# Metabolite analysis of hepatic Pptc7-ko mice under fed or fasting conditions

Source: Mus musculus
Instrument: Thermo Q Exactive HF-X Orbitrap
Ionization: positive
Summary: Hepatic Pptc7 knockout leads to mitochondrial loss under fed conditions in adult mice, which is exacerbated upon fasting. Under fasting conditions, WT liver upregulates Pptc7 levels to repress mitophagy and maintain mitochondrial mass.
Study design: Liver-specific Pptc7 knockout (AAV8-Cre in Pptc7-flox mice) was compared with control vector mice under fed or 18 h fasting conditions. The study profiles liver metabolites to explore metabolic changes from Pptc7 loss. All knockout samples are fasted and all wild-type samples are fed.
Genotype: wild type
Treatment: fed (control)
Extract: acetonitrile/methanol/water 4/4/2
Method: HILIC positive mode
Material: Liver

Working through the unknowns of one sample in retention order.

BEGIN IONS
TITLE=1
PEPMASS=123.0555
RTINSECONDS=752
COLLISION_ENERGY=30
78.0345 1 C5H4N+
80.0501 26 C5H6N+
96.0449 7 C5H6NO+
106.0293 1 C6H4NO+
123.0556 100 C6H7N2O+ precursor
END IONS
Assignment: Tentatively Nicotinamide, NC(=O)c1cccnc1 (C6H6N2O, [M+H]+). Likely class: Pyridines and derivatives.
Chance of each structure for C6H6N2O [M+H]+: Nicotinamide, NC(=O)c1cccnc1: 65% | none of these: 35%

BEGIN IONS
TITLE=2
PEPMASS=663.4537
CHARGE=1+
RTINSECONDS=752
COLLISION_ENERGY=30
57.0707 4 C4H9+
383.1409 12 C22H24O4P+
439.2036 51 C26H32O4P+
495.2664 100 C30H40O4P+
551.3292 11 C34H48O4P+
END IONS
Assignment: [M+H]+ of C42H63O4P; probably Tris(2,4-di-tert-butylphenyl)phosphate, CC(C)(C)c1ccc(OP(=O)(Oc2ccc(C(C)(C)C)cc2C(C)(C)C)Oc2ccc(C(C)(C)C)cc2C(C)(C)C)c(C(C)(C)C)c1 or a near isomer. Likely class: Organic phosphoric acids and derivatives.
Chance of each structure for C42H63O4P [M+H]+: Tris(2,4-di-tert-butylphenyl)phosphate, CC(C)(C)c1ccc(OP(=O)(Oc2ccc(C(C)(C)C)cc2C(C)(C)C)Oc2ccc(C(C)(C)C)cc2C(C)(C)C)c(C(C)(C)C)c1: 43% | tris(3,5-ditert-butylphenyl) phosphate, CC(C)(C)c1cc(OP(=O)(Oc2cc(C(C)(C)C)cc(C(C)(C)C)c2)Oc2cc(C(C)(C)C)cc(C(C)(C)C)c2)cc(C(C)(C)C)c1: 3% | none of these: 54%

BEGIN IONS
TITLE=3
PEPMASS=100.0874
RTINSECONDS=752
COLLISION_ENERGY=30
56.0502 10 C3H6N+
57.0454 4
83.0610 100 C4H7N2+
100.0874 44 C4H10N3+ precursor
END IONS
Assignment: C4H10N3+; most likely C4H9N3 as [M+H]+. No structure assigned.

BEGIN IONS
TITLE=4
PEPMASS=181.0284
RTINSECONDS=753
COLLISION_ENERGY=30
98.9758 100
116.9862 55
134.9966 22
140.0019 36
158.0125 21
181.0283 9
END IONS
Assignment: Reads as calcium adduct ion (CaC6H9N2O2+).

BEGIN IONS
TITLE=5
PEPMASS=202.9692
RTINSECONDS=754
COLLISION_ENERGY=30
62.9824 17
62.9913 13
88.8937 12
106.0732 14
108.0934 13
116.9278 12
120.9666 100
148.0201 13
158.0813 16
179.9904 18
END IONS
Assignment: Reads as salt cluster ion (C2H6O6PNa2+).

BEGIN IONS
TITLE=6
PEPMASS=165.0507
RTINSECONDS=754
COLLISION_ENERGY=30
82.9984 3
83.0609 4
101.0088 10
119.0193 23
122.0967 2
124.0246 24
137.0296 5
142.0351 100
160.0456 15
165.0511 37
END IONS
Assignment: Reads as magnesium adduct ion (MgC6H9N2O2+).

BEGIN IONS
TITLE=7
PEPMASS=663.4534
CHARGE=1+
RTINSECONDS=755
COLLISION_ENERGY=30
57.0706 3
383.1406 12
439.2032 52 C26H32O4P+
495.2661 100 C30H40O4P+
551.3288 11 C34H48O4P+
END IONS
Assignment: [M+H]+ of C42H63O4P; probably Tris(2,4-di-tert-butylphenyl)phosphate, CC(C)(C)c1ccc(OP(=O)(Oc2ccc(C(C)(C)C)cc2C(C)(C)C)Oc2ccc(C(C)(C)C)cc2C(C)(C)C)c(C(C)(C)C)c1 or a near isomer. Likely class: Organic phosphoric acids and derivatives.
Chance of each structure for C42H63O4P [M+H]+: Tris(2,4-di-tert-butylphenyl)phosphate, CC(C)(C)c1ccc(OP(=O)(Oc2ccc(C(C)(C)C)cc2C(C)(C)C)Oc2ccc(C(C)(C)C)cc2C(C)(C)C)c(C(C)(C)C)c1: 43% | tris(3,5-ditert-butylphenyl) phosphate, CC(C)(C)c1cc(OP(=O)(Oc2cc(C(C)(C)C)cc(C(C)(C)C)c2)Oc2cc(C(C)(C)C)cc(C(C)(C)C)c2)cc(C(C)(C)C)c1: 3% | none of these: 54%

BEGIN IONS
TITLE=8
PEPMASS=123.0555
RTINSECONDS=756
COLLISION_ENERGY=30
54.9250 1
78.0345 2 C5H4N+
80.0501 26 C5H6N+
96.0449 8 C5H6NO+
106.0292 2 C6H4NO+
123.0556 100 C6H7N2O+ precursor
END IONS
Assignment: Tentatively Nicotinamide, NC(=O)c1cccnc1 (C6H6N2O, [M+H]+). Likely class: Pyridines and derivatives.
Chance of each structure for C6H6N2O [M+H]+: Nicotinamide, NC(=O)c1cccnc1: 65% | none of these: 35%

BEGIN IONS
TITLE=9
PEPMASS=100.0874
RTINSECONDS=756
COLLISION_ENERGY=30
56.0502 11 C3H6N+
57.0454 4
83.0610 100 C4H7N2+
100.0874 45 C4H10N3+ precursor
END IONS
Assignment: C4H10N3+; most likely C4H9N3 as [M+H]+. No structure assigned.

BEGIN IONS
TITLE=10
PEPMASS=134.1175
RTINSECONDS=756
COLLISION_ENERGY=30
72.0814 17 C4H10N+
86.0970 100 C5H12N+
90.0919 10 C4H12NO+
108.1038 7
134.1178 62 C6H16NO2+ precursor
END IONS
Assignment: C6H16NO2+; most likely C6H15NO2 as [M+H]+. No structure assigned. Likely class: Organonitrogen compounds.

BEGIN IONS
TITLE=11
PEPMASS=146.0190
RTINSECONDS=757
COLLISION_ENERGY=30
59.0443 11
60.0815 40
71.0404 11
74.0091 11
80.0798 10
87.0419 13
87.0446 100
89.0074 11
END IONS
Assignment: Unknown.

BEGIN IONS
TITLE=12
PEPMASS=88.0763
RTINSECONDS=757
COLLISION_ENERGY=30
53.0392 8 C4H5+
59.0499 12 C3H7O+
70.0658 44 C4H8N+
71.0499 11 C4H7O+
88.0763 100 C4H10NO+ precursor
END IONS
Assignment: C4H10NO+; most likely C4H9NO as [M+H]+. No structure assigned.
Chance of each structure for C4H9NO [M+H]+: 3-aminobut-3-en-2-ol, C=C(N)C(C)O: 12% | 1-aminobut-3-en-1-ol, C=CCC(N)O: 4% | 2-methylazetidin-2-ol, CC1(O)CCN1: 4% | none of these: 80%

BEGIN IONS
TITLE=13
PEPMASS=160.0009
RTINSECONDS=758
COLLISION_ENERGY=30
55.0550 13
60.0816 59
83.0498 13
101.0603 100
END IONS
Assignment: No confident match or formula. The spectrum may be mixed.

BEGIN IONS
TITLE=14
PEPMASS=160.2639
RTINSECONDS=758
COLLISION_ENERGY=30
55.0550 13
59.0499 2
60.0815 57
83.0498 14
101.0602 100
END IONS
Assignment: Unassigned. The spectrum may be mixed.

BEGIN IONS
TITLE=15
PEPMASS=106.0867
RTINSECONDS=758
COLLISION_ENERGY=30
58.0659 70 C3H8N+
70.0658 81 C4H8N+
76.9938 7
88.0399 8
88.0763 94 C4H10NO+
89.0841 15
106.0868 100 C4H12NO2+ precursor
END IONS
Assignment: Tentatively Diethanolamine, OCCNCCO (C4H11NO2, [M+H]+).
Chance of each structure for C4H11NO2 [M+H]+: Diethanolamine, OCCNCCO: 63% | none of these: 37%
